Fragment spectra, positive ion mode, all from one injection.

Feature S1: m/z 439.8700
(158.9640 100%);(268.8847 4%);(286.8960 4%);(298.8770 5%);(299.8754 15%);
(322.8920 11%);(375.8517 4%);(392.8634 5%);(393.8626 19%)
Reads as inorganic or metal-containing ion. Eluted at 331 s.

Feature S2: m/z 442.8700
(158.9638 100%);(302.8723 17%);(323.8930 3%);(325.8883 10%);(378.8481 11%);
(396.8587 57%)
Reads as inorganic or metal-containing ion. Eluted at 332 s.

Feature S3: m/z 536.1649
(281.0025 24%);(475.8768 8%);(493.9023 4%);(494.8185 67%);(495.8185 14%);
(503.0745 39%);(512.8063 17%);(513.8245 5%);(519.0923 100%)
Reads as siloxane background ion. A better scan would help confirm this. Eluted at 337 s.

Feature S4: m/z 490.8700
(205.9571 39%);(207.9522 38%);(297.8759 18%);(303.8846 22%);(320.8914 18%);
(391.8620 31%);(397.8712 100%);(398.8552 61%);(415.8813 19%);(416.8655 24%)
Reads as inorganic or metal-containing ion. Eluted at 344 s.

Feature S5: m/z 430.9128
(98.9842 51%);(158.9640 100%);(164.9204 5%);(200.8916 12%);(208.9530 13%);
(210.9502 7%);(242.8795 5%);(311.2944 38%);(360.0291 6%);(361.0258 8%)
Reads as inorganic or metal-containing ion. Eluted at 346 s.

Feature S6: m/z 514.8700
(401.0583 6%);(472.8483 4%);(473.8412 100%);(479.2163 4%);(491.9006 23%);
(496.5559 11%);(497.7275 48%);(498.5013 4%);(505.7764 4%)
Reads as inorganic or metal-containing ion. Eluted at 349 s.

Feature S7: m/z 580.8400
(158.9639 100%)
Reads as inorganic or metal-containing ion. Eluted at 358 s.

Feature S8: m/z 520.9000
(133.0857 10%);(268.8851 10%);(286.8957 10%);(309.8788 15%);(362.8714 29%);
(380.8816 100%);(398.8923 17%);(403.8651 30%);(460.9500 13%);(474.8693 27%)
Reads as inorganic or metal-containing ion. Eluted at 360 s.

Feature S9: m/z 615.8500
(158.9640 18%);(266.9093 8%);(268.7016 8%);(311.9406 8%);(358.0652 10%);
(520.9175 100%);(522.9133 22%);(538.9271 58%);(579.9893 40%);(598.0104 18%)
Reads as inorganic or metal-containing ion. Eluted at 361 s.

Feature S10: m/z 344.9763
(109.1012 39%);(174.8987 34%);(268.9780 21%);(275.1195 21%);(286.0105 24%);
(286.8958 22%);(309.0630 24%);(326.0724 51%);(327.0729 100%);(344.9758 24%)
Fragments with one fitting formula: 109.1012 C8H13+. Eluted at 368 s.

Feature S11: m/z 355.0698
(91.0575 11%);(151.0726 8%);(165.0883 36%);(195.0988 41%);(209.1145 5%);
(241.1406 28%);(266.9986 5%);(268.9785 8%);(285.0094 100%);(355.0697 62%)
Reads as siloxane background ion. Eluted at 371 s.

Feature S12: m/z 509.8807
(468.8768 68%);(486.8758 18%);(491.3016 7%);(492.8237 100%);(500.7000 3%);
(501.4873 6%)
Reads as inorganic or metal-containing ion. Eluted at 377 s.

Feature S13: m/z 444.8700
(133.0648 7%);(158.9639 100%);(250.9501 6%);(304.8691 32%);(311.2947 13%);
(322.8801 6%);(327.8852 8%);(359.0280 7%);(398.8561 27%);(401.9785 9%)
Reads as inorganic or metal-containing ion. Eluted at 379 s.

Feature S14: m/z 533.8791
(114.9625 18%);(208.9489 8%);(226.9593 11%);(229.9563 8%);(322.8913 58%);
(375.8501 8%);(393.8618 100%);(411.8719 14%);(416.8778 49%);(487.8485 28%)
Reads as inorganic or metal-containing ion. Eluted at 382 s.

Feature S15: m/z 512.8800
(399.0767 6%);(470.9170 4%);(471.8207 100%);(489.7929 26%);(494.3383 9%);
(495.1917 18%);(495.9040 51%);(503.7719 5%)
Reads as inorganic or metal-containing ion. A better scan would help confirm this. Eluted at 387 s.

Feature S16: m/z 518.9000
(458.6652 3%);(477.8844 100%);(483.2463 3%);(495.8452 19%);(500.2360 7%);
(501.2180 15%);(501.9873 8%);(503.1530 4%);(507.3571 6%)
Reads as inorganic or metal-containing ion. A better scan would help confirm this. Eluted at 390 s.

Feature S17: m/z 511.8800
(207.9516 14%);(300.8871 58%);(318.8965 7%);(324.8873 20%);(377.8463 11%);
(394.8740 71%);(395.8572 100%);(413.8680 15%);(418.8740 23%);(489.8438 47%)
Reads as inorganic or metal-containing ion. Eluted at 392 s.

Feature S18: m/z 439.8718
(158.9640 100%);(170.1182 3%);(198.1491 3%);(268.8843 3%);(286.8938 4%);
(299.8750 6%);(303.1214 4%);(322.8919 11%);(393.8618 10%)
Reads as inorganic or metal-containing ion. Eluted at 411 s.

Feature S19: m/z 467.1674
(133.0644 3%) C9H9O+;(173.0573 2%);(183.0263 3%) C6H8NaO5+;(289.1044 7%) C14H18NaO5+;(305.0991 4%) C14H18NaO6+;
(333.0942 59%) C15H18NaO7+;(353.0531 2%);(467.1669 100%) precursor
Ion formula probably C24H28NaO8+. Eluted at 416 s.

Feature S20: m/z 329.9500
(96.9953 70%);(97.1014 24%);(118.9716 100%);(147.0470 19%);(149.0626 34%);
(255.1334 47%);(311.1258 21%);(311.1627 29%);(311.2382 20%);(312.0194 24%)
Fragments with one fitting formula: 97.1014 C7H13+. Eluted at 425 s.

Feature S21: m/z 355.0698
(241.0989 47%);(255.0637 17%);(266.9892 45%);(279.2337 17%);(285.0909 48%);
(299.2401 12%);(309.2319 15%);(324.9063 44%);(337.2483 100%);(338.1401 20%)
Reads as siloxane background ion. A better scan would help confirm this. Eluted at 431 s.

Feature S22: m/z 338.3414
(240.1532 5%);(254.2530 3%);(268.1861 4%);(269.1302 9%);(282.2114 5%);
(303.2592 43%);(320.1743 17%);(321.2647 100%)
Composition C22H44NO+; not identified further. A better scan would help confirm this. Much of the strong signal is not assigned to this ion. Eluted at 436 s.

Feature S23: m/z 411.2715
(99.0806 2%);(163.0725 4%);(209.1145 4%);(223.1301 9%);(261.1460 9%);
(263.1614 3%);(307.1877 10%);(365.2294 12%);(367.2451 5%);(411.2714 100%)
Mass differences fit C2H6O to 365.2294. Fragments with one fitting formula: 99.0806 C6H11O+. Eluted at 438 s.

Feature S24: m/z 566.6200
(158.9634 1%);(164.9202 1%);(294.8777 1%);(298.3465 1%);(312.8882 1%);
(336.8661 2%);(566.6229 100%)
Reads as inorganic or metal-containing ion. Eluted at 443 s.

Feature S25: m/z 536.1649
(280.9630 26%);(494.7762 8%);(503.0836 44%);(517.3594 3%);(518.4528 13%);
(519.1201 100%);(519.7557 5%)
Reads as siloxane background ion. A better scan would help confirm this. Eluted at 448 s.

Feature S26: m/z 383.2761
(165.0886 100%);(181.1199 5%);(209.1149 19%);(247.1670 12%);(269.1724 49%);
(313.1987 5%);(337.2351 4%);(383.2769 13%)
Ranked ion formulas (unconfirmed): C20H40NaO5+ (score 0.09, explains 82%). Eluted at 470 s.

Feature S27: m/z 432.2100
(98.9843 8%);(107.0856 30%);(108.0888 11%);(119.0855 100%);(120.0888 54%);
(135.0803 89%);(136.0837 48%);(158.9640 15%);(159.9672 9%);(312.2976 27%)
Fragments with one fitting formula: 135.0803 C9H11O+, 119.0855 C9H11+, 107.0856 C8H11+. Eluted at 478 s.

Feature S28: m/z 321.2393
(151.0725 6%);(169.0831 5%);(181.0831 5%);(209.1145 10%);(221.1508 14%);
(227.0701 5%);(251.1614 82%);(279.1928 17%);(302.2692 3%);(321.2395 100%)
Mass differences fit C3H6 to 279.1928. Ranked ion formulas (unconfirmed): C18H34NaO3+ (score 0.13, explains 71%). Eluted at 486 s.

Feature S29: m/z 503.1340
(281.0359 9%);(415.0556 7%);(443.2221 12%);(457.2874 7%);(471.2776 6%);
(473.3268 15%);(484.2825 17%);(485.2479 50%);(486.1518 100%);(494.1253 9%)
Ion formula probably C29H19N4O5+. A better scan would help confirm this. Eluted at 491 s.

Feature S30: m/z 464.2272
(105.0332 25%) C7H5O+;(111.0441 29%) C6H7O2+;(119.0853 53%) C9H11+;(129.0544 40%) C6H9O3+;(194.1151 40%);
(208.1693 27%) C13H22NO+;(226.1802 80%) C13H24NO2+;(270.2058 88%) C15H28NO3+;(404.9383 100%);(406.9420 36%)
Ion formula probably C24H34NO8+. Eluted at 498 s.

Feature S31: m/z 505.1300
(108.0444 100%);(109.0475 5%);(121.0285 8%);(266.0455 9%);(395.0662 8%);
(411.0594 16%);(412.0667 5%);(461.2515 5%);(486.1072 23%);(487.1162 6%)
Fragments with one fitting formula: 108.0444 C6H6NO+. Ranked ion formulas (unconfirmed): C26H19F2N4O5+ (score 0.24, explains 71%); C23H20F3N4O6+ (score 0.12, explains 71%). Eluted at 501 s.

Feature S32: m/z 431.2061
(107.0855 6%) C8H11+;(117.0698 34%) C9H9+;(119.0854 100%) C9H11+;(135.0802 45%) C9H11O+;(158.9638 15%);
(311.2942 5%)
Ion formula probably C24H31O7+. Eluted at 505 s.

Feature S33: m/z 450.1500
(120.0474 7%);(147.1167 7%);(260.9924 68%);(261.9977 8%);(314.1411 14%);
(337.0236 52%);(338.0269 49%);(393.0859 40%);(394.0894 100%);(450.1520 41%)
Mass differences fit C4H8 to 394.0894. Fragments with one fitting formula: 147.1167 C11H15+. Eluted at 510 s.

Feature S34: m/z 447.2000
(106.0777 18%) C8H10+•;(117.0699 6%) C9H9+;(119.0854 100%) C9H11+;(133.0646 4%) C9H9O+;(151.0752 47%) C9H11O2+
Likely formula C24H30O8 ([M+H]+, ion C24H31O8+). Eluted at 521 s.
Ranked candidates for C24H30O8 [M+H]+: COc1ccc(C2OC3COC(c4ccc(C)c(C)c4)OC3C(C(O)CO)O2)cc1OC, p=12%; COc1ccc(C2OCC3OC(c4ccc(C)c(C)c4)OC(C(O)CO)C3O2)cc1OC, p=9%; other, p=79%

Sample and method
Sample origin: Homo sapiens
Mass spectrometer: LTQ Orbitrap Velos
Preparation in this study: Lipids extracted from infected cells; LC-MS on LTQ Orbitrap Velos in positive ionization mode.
Sample metadata: treatment: icSARS-CoV delta ORF6 mutant infection; dose: MOI 5; strain: 2B4; method: lipidomics, positive ionization, LTQ Orbitrap Velos; time: 48 h post-infection; material: cells
Dataset: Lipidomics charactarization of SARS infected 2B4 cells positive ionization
